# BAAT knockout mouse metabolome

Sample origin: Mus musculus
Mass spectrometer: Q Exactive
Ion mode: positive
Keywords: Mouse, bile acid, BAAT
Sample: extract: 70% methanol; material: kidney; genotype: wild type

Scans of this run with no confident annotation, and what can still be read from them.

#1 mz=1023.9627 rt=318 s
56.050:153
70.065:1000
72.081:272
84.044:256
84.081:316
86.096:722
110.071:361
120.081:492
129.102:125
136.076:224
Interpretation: Low-mass fragments fit 136.076 C8H10NO+, 129.102 C6H13N2O+, 120.081 C8H10N+, 110.071 C5H8N3+, 86.096 C5H12N+, 84.081 C5H10N+, 84.044 C4H6NO+, 72.081 C4H10N+, 70.065 C4H8N+, 56.050 C3H6N+. Often a marker: 136.076 (tyrosine immonium), 120.081 (phenylalanine immonium), 110.071 (histidine immonium); isomers are possible.

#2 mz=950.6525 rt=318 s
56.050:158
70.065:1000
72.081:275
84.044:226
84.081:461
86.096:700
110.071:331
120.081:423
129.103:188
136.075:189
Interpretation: Low-mass fragments fit 136.075 C8H10NO+, 129.103 C6H13N2O+, 120.081 C8H10N+, 110.071 C5H8N3+, 86.096 C5H12N+, 84.081 C5H10N+, 84.044 C4H6NO+, 72.081 C4H10N+, 70.065 C4H8N+, 56.050 C3H6N+. Often a marker: 136.075 (tyrosine immonium), 120.081 (phenylalanine immonium), 110.071 (histidine immonium); isomers are possible.

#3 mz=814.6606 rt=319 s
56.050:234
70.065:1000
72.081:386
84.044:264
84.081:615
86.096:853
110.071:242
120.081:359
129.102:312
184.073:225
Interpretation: Low-mass fragments fit 129.102 C6H13N2O+, 120.081 C8H10N+, 110.071 C5H8N3+, 86.096 C5H12N+, 84.081 C5H10N+, 84.044 C4H6NO+, 72.081 C4H10N+, 70.065 C4H8N+, 56.050 C3H6N+. Often a marker: 120.081 (phenylalanine immonium), 110.071 (histidine immonium), 84.081 (lysine or pipecolate immonium); isomers are possible.

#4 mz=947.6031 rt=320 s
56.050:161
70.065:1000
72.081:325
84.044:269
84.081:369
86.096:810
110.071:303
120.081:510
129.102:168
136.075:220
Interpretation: Low-mass fragments fit 136.075 C8H10NO+, 129.102 C6H13N2O+, 120.081 C8H10N+, 110.071 C5H8N3+, 86.096 C5H12N+, 84.081 C5H10N+, 84.044 C4H6NO+, 72.081 C4H10N+, 70.065 C4H8N+, 56.050 C3H6N+. Often a marker: 136.075 (tyrosine immonium), 120.081 (phenylalanine immonium), 110.071 (histidine immonium); isomers are possible.

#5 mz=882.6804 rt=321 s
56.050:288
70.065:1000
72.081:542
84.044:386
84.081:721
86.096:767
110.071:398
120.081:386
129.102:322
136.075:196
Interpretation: Low-mass fragments fit 136.075 C8H10NO+, 129.102 C6H13N2O+, 120.081 C8H10N+, 110.071 C5H8N3+, 86.096 C5H12N+, 84.081 C5H10N+, 84.044 C4H6NO+, 72.081 C4H10N+, 70.065 C4H8N+, 56.050 C3H6N+. Often a marker: 136.075 (tyrosine immonium), 120.081 (phenylalanine immonium), 110.071 (histidine immonium); isomers are possible.

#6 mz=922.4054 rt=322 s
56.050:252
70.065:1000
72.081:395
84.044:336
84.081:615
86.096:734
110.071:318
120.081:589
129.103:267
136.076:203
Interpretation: Low-mass fragments fit 136.076 C8H10NO+, 120.081 C8H10N+, 110.071 C5H8N3+, 86.096 C5H12N+, 84.081 C5H10N+, 84.044 C4H6NO+, 72.081 C4H10N+, 70.065 C4H8N+, 56.050 C3H6N+. Often a marker: 136.076 (tyrosine immonium), 120.081 (phenylalanine immonium), 110.071 (histidine immonium); isomers are possible.

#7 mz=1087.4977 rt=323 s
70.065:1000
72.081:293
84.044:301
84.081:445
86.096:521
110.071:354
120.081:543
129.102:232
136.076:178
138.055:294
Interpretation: Low-mass fragments fit 138.055 C7H8NO2+, 136.076 C8H10NO+, 129.102 C6H13N2O+, 120.081 C8H10N+, 110.071 C5H8N3+, 86.096 C5H12N+, 84.081 C5H10N+, 84.044 C4H6NO+, 72.081 C4H10N+, 70.065 C4H8N+. Often a marker: 136.076 (tyrosine immonium), 120.081 (phenylalanine immonium), 110.071 (histidine immonium); isomers are possible.

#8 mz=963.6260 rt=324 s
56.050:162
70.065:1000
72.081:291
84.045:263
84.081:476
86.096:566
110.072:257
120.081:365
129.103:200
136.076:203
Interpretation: Low-mass fragments fit 136.076 C8H10NO+, 129.103 C6H13N2O+, 120.081 C8H10N+, 86.096 C5H12N+, 84.081 C5H10N+, 84.045 C4H6NO+, 72.081 C4H10N+, 70.065 C4H8N+, 56.050 C3H6N+. Often a marker: 136.076 (tyrosine immonium), 120.081 (phenylalanine immonium), 86.096 (leucine or isoleucine immonium); isomers are possible.
